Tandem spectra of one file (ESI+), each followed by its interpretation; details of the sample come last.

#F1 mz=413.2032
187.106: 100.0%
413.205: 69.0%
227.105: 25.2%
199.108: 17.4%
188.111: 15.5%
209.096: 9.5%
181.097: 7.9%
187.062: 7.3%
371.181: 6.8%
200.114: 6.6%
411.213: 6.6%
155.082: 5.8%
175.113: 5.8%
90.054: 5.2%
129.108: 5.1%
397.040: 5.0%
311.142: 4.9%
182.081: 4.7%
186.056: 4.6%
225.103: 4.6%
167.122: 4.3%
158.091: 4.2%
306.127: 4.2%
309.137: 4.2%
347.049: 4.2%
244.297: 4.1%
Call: The ion is C18H29N4O7+. This scan alone may not settle the call. It comes off at 88 s.

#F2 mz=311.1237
311.124: 100.0% "precursor"
182.081: 84.1% "C9H12NO3+"
136.076: 51.7% "C8H10NO+ tyrosine immonium"
165.054: 47.4%
123.045: 23.9% "C7H7O2+"
130.051: 19.9% "C5H8NO3+"
120.082: 18.4% "C8H10N+ phenylalanine immonium"
147.044: 18.0% "C9H7O2+"
84.046: 17.4% "C4H6NO+"
86.097: 15.2% "C5H12N+"
84.082: 13.9%
202.088: 13.3%
294.094: 12.3%
248.093: 11.8% "C13H14NO4+ (loss of CH5NO2)"
309.169: 11.3%
130.089: 9.3%
187.141: 9.1%
205.096: 8.9%
213.126: 8.8%
183.082: 8.4%
129.103: 8.3% "C6H13N2O+"
119.050: 7.9% "C8H7O+"
301.173: 7.3%
147.116: 6.8%
137.084: 6.5%
143.120: 6.1%
175.121: 5.6%
262.144: 5.5%
115.087: 5.4% "C5H11N2O+"
163.076: 5.1% "C10H11O2+"
110.074: 5.0%
157.097: 5.0% "C7H13N2O2+"
159.077: 5.0% "C6H11N2O3+"
293.126: 4.8%
115.051: 4.8% "C4H7N2O2+"
102.057: 4.7%
Call: [M+H]+ of C14H18N2O6, probably Glutamyltyrosine, NC(CCC(=O)NC(Cc1ccc(O)cc1)C(=O)O)C(=O)O. Class: Carboxylic acids and derivatives. Estimated probability 0.82. It comes off at 100 s.
Possible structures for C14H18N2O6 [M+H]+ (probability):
  Glutamyltyrosine, NC(CCC(=O)NC(Cc1ccc(O)cc1)C(=O)O)C(=O)O (0.82)
  not listed (0.18)

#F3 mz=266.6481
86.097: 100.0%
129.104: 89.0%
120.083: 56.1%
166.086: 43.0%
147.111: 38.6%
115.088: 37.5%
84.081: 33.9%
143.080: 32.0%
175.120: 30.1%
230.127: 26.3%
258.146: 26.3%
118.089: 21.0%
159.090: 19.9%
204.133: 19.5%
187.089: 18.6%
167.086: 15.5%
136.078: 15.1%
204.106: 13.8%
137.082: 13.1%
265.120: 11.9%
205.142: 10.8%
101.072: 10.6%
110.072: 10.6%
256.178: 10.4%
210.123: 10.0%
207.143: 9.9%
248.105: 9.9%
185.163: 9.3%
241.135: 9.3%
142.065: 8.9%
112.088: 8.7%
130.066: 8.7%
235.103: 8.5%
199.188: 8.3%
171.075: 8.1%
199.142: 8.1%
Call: No annotation. It comes off at 115 s.

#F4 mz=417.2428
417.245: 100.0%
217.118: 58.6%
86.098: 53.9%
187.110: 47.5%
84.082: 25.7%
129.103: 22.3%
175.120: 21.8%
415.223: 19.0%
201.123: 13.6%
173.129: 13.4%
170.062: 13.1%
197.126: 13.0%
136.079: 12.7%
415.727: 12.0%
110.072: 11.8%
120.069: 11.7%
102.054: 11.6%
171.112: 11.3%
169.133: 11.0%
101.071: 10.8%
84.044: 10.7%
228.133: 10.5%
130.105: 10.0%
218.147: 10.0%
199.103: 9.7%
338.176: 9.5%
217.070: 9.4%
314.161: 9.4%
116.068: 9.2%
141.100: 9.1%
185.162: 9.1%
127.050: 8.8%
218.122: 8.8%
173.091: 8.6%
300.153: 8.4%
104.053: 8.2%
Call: Low-mass fragments fit 173.129 C8H17N2O2+, 129.103 C6H13N2O+, 127.050 C5H7N2O2+, 101.071 C4H9N2O+. It comes off at 116 s.

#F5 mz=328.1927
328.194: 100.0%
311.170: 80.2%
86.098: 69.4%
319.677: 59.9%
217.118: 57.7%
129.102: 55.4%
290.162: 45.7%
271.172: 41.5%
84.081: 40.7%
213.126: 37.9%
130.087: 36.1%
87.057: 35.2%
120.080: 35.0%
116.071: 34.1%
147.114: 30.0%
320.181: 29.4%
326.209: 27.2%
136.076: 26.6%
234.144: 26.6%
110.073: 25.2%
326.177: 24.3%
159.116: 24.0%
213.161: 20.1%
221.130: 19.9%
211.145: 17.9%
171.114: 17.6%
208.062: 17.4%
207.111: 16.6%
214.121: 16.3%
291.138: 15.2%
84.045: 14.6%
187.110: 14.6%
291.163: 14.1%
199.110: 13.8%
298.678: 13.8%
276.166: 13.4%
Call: Low-mass fragments fit 136.076 C8H10NO+, 130.087 C6H12NO2+, 116.071 C5H10NO2+, 84.081 C5H10N+. Commonly read as 136.076 (tyrosine immonium), 84.081 (lysine or pipecolate immonium), though other structures fit. It comes off at 117 s.

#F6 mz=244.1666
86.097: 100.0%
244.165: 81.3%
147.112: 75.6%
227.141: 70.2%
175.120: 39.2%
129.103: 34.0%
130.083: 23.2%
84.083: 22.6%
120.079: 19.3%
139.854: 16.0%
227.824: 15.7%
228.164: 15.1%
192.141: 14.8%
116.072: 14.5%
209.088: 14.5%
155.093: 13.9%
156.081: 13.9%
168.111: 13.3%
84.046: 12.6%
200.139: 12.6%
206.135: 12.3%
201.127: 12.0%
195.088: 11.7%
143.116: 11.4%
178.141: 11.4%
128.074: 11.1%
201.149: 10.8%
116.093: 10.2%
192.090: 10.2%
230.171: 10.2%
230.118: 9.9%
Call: Mass differences fit NH3 to 227.141. Low-mass fragments fit 129.103 C6H13N2O+. It comes off at 123 s.

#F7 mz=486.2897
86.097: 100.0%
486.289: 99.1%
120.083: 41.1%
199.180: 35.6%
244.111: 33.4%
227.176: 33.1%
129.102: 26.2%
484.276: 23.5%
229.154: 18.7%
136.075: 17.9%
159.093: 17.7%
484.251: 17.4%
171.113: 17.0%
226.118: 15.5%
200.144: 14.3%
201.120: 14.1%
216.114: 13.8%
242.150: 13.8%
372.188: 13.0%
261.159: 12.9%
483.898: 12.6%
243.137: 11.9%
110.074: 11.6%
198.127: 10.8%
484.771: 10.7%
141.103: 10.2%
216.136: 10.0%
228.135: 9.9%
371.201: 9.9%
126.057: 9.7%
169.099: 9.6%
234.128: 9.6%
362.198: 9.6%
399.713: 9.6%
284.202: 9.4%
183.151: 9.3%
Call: Low-mass fragments fit 171.113 C8H15N2O2+, 159.093 C10H11N2+, 141.103 C7H13N2O+, 129.102 C6H13N2O+. Commonly read as 159.093 (tryptophan immonium), though other structures fit. It comes off at 191 s.

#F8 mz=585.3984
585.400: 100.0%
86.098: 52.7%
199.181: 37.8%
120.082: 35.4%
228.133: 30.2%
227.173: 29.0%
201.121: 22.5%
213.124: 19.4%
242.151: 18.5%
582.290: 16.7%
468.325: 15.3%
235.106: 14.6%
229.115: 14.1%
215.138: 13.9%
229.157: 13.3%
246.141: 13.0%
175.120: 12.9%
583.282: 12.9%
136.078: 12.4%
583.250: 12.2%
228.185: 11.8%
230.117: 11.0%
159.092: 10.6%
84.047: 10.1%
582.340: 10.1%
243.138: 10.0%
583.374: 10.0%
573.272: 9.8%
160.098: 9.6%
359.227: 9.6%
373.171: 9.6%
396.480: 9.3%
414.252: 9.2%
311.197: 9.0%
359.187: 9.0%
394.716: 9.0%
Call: Low-mass fragments fit 160.098 C7H14NO3+, 159.092 C10H11N2+. Commonly read as 159.092 (tryptophan immonium), though other structures fit. It comes off at 217 s.

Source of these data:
Source: Mus musculus
Mass spectrometer: maXis
Preparation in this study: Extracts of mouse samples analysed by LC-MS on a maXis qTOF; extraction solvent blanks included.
Model: MUP-uPA
Genotype: wild type
Title: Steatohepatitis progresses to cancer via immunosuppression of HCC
